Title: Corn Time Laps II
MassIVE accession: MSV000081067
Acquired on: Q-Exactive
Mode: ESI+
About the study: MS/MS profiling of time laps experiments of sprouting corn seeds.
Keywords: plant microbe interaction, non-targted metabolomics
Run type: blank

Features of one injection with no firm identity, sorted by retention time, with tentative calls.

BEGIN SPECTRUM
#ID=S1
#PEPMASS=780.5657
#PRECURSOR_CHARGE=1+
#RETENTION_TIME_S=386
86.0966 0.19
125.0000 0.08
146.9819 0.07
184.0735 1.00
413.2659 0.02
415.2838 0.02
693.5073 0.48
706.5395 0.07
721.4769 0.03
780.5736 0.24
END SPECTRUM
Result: Probably SM 38:7;O3, C43H75N2O7P, as [M+NH4]+.
Assigned peaks: 780.5736: precursor | 184.0735: C5H15NO4P+ | 125.0000: C2H6O4P+ | 86.0966: C5H12N+

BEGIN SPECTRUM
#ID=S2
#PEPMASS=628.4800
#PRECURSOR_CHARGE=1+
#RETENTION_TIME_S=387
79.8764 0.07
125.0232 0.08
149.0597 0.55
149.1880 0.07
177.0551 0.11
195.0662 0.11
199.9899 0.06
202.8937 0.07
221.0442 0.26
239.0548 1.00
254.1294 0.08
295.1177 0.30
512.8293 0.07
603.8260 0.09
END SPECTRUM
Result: Ion formula probably C35H66NO8+.
Assigned peaks: 295.1177: C15H19O6+ | 239.0548: C11H11O6+ | 221.0442: C11H9O5+ | 195.0662: C10H11O4+ | 177.0551: C10H9O3+ | 149.0597: C9H9O2+ | 125.0232: C6H5O3+

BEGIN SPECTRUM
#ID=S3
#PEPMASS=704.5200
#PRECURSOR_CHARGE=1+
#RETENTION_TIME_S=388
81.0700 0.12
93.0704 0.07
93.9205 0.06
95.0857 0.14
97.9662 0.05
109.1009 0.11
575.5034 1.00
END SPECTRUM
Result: Tentatively CCCCCC=CCC=CCCCCCCCC(=O)OC(COC(=O)CCCCCCCCCCCCCCC)COP(=O)(O)OC or a related isomer (C38H71O8P, [M+NH4]+).
Chance of each structure for C38H71O8P [M+NH4]+: CCCCCC=CCC=CCCCCCCCC(=O)OC(COC(=O)CCCCCCCCCCCCCCC)COP(=O)(O)OC: 0.53 | CCCCCC=CCC=CCCCCCCCC(=O)OCC(COP(=O)(O)OC)OC(=O)CCCCCCCCCCCCCCC (in silico): 0.04 | CCCCCC=CCCCCCCCC(=O)OCC(COP(=O)(O)OC)OC(=O)CCCCCCCC=CCCCCCCCCC: 0.03 | other: 0.40
Assigned peaks: 575.5034: C37H67O4+ | 109.1009: C8H13+ | 95.0857: C7H11+ | 93.0704: C7H9+ | 81.0700: C6H9+

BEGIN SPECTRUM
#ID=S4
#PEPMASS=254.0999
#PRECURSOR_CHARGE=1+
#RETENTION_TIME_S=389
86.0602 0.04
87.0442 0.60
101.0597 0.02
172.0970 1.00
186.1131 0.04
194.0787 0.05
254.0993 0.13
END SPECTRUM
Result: Tentatively 2-[acetyl(2-acetyloxyethyl)amino]ethyl acetate, CC(=O)OCCN(CCOC(C)=O)C(C)=O (C10H17NO5, [M+Na]+).
Chance of each structure for C10H17NO5 [M+Na]+: 2-[acetyl(2-acetyloxyethyl)amino]ethyl acetate, CC(=O)OCCN(CCOC(C)=O)C(C)=O: 0.65 | other: 0.35
Assigned peaks: 254.0993: precursor | 194.0787: C8H13NNaO3+ (loss of C2H4O2) | 172.0970: C8H14NO3+ (loss of C2H3NaO2) | 87.0442: C4H7O2+

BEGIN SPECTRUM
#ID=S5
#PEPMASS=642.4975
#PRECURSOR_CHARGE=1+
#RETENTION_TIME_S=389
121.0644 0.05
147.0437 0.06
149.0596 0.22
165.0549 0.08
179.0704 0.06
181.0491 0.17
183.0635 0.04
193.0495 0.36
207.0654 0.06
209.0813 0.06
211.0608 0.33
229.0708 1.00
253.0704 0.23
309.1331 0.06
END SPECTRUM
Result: Ion formula probably C36H68NO8+.
Chance of each structure for C36H64O8 [M+NH4]+: CC(C)CCCCCCCCCCOC(=O)C1CC(C(=O)O)C(C(=O)O)CC1C(=O)OCCCCCCCCCCC(C)C: 0.11 | other: 0.89
Assigned peaks: 309.1331: C16H21O6+ | 253.0704: C12H13O6+ | 229.0708: C10H13O6+ | 211.0608: C10H11O5+ | 209.0813: C11H13O4+ | 207.0654: C11H11O4+ | 193.0495: C10H9O4+ | 181.0491: C9H9O4+ | 179.0704: C10H11O3+ | 165.0549: C9H9O3+ | 149.0596: C9H9O2+ | 147.0437: C9H7O2+ | 121.0644: C8H9O+

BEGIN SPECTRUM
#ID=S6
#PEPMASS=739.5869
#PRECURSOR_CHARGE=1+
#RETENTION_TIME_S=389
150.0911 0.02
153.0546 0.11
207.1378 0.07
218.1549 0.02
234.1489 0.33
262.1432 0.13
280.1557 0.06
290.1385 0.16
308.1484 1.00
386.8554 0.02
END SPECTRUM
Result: Tentative formulas, best first: C42H79N2O8+ (86% of fragment height).

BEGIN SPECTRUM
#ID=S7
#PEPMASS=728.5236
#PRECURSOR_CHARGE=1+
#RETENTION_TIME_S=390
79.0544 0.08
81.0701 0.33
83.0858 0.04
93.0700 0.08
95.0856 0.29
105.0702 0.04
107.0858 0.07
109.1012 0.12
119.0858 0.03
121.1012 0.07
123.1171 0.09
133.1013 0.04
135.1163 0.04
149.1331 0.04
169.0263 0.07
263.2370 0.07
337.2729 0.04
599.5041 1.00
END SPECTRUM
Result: Likely CCCCCC=CCC=CCCCCCCCC(=O)OCC(COP(=O)(O)OC)OC(=O)CCCCCCCC=CCC=CCCCCC or a close isomer (C40H71O8P, [M+NH4]+).
Chance of each structure for C40H71O8P [M+NH4]+: CCCCCC=CCC=CCCCCCCCC(=O)OCC(COP(=O)(O)OC)OC(=O)CCCCCCCC=CCC=CCCCCC: 0.74 | CCC=CCC=CCC=CCCCCCCCCCC(=O)OC(COC(=O)CCCCCCCC=CCCCCCC)COP(=O)(O)OC: 0.03 | other: 0.23
Assigned peaks: 599.5041: C39H67O4+ | 337.2729: C21H37O3+ | 263.2370: C18H31O+ | 169.0263: C4H10O5P+ | 133.1013: C10H13+ | 123.1171: C9H15+ | 121.1012: C9H13+ | 109.1012: C8H13+ | 107.0858: C8H11+ | 95.0856: C7H11+ | 93.0700: C7H9+ | 81.0701: C6H9+ | 79.0544: C6H7+

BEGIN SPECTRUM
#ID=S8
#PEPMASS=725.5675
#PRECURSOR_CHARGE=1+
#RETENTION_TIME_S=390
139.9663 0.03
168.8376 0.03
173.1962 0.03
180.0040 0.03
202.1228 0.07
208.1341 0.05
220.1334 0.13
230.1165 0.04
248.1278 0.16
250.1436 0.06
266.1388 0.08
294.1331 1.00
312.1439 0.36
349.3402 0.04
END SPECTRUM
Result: Tentative formulas, best first: C41H77N2O8+ (80% of fragment height).
